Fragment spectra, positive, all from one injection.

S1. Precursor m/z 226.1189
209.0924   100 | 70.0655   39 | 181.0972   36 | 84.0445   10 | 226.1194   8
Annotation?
C10H16N3O3+; most likely C10H15N3O3 as [M+H]+. No structure assigned. Likely class: Carboxylic acids and derivatives. Estimated probability 0.87. Retention time: 0.5 min.
Peak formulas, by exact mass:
- 226.1194: C10H16N3O3+ (precursor)
- 209.0924: C10H13N2O3+ (NH3 lost)
- 181.0972: C9H13N2O2+ (CH3NO lost)
- 84.0445: C4H6NO+ (C6H10N2O2 lost)
- 70.0655: C4H8N+ (C6H8N2O3 lost)
Structure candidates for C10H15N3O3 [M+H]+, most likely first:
- NC(=O)CCC1NC(=O)C2CCCN2C1=O (in silico) 0.20
- NC(=O)C1CCC(=O)N2CCCC2C(=O)N1 0.04
- NC(=O)C1CCCN1C(=O)C1CCC(=O)N1 0.03
- other 0.73

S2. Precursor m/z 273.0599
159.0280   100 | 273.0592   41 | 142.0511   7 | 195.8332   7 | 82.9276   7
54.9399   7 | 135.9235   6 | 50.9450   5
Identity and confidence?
C10H10N4NaO4+; most likely C10H10N4O4 as [M+Na]+. No structure assigned. A better scan would help confirm this. Estimated probability 0.75. Retention time: 0.5 min.
Peak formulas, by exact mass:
- 273.0592: C10H10N4NaO4+ (precursor)
- 159.0280: C5H4N4NaO+ (C5H6O3 lost)
- 142.0511: C6H8NO3+ (C4H2N3NaO lost)

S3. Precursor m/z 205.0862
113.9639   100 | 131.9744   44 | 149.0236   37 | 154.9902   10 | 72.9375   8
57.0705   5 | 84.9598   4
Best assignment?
Composition C12H13O3+; not identified further. A better scan would help confirm this. Some main peaks are unassigned, so the spectrum may be mixed. Retention time: 6.8 min.

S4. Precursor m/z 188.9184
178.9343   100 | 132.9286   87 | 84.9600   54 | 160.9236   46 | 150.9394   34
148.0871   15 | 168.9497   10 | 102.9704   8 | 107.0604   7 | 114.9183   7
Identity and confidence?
Reads as inorganic or metal-containing ion. Estimated probability 0.80. Retention time: 12.0 min.

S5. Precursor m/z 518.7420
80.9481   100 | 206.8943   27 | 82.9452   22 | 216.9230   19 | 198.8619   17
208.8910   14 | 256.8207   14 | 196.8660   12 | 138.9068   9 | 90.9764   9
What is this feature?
Reads as inorganic or metal-containing ion. Estimated probability 0.80. Retention time: 0.3 min.

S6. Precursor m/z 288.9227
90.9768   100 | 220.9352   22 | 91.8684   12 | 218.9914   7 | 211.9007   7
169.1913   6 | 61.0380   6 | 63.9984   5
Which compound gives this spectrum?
Reads as inorganic or metal-containing ion. Estimated probability 0.65. Retention time: 3.6 min.

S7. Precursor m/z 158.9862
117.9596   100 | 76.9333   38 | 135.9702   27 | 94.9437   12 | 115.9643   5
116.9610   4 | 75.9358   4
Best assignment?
Reads as inorganic or metal-containing ion. Estimated probability 0.80. Retention time: 12.0 min.

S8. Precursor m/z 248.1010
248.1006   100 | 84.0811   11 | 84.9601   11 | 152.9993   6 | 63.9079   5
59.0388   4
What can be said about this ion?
Composition C10H15N3NaO3+; not identified further. Another ion of the same compound would help confirm this. Retention time: 0.5 min.

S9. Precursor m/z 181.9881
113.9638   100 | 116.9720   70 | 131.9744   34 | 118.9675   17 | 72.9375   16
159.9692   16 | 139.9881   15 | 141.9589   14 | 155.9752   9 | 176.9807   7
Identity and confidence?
Reads as inorganic or metal-containing ion. Estimated probability 0.80. Retention time: 12.1 min.

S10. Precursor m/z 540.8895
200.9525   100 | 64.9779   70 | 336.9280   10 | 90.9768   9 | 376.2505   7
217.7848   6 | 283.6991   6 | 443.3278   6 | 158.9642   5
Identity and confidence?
Reads as inorganic or metal-containing ion. Estimated probability 0.80. Retention time: 11.8 min.

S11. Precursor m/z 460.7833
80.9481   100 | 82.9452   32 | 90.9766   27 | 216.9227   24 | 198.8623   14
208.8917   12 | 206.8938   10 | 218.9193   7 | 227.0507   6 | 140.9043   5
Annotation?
Reads as inorganic or metal-containing ion. Estimated probability 0.80. Retention time: 0.3 min.

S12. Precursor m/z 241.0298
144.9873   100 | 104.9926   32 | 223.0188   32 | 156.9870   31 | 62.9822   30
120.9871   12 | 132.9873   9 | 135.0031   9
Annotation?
Precursor loses H2O to 223.0188. Candidate ion formulas, none certain: C7H14O5PS+, score 0.14. Retention time: 0.3 min.

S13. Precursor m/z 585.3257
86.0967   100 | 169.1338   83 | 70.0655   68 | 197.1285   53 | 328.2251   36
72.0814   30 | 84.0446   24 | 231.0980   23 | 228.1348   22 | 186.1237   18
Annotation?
Tentatively CC(C)CC(NC(=O)C(NC(=O)C1CCCN1C(=O)C(CCC(=O)O)NC(=O)C(N)CCC(N)=O)C(C)C)C(=O)O or a related isomer (C26H44N6O9, [M+H]+). Estimated probability 0.51. Retention time: 2.7 min.
Peak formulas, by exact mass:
- 231.0980: C9H15N2O5+
- 228.1348: C10H18N3O3+
- 197.1285: C10H17N2O2+
- 186.1237: C8H16N3O2+
- 169.1338: C9H17N2O+
- 86.0967: C5H12N+
- 84.0446: C4H6NO+
- 72.0814: C4H10N+
- 70.0655: C4H8N+
Structure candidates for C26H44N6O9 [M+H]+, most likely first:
- CC(C)CC(NC(=O)C(NC(=O)C1CCCN1C(=O)C(CCC(=O)O)NC(=O)C(N)CCC(N)=O)C(C)C)C(=O)O 0.10
- other 0.90

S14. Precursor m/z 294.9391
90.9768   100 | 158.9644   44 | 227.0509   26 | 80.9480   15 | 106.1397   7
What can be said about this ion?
Reads as inorganic or metal-containing ion. Estimated probability 0.65. Retention time: 0.3 min.

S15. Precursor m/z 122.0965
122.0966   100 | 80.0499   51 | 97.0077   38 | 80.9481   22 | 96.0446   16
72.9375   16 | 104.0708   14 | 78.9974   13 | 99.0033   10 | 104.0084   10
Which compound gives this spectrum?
Ion formula probably C8H12N+. Retention time: 0.3 min.

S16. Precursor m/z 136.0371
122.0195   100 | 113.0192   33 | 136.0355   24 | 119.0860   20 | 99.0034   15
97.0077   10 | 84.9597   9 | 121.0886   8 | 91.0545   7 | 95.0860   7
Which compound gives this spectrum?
Composition C5H7NNaO2+; not identified further. Another ion of the same compound would help confirm this. Retention time: 0.3 min.

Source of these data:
Organism: Pseudomonas psychrophila
Acquired on: Q Exactive
Preparation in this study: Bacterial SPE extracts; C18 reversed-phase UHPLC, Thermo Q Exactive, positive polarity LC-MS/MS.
Method: C18 RP, positive, Q Exactive
Data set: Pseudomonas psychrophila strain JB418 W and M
Tags: bacteria, cheese culture
MassIVE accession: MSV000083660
